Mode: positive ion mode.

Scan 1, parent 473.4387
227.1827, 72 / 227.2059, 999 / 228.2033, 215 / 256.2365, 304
Best ion formula, uncertain: C28H58NO4+. The selected precursor is its M+1 isotope peak. Elutes at 1997 s.

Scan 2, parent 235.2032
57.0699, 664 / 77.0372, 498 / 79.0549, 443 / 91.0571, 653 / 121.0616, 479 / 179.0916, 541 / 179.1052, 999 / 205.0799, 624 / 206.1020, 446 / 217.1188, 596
Fragments with one fitting formula: 57.0699 C4H9+. Elutes at 2012 s.

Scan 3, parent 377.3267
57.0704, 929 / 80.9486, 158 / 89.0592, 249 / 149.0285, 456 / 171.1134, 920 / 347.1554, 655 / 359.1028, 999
Best ion formula, uncertain: C21H45O5+. This spectrum alone may not be enough to confirm it. Elutes at 2012 s.

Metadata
Source given for the study: vinegar
Instrument: Agilent 5977B,  TripleTOF5600
Material: commercial vinegar
Dataset: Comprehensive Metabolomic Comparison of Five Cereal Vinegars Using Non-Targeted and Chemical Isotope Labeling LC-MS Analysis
Keywords: GC-MS, LC-MS
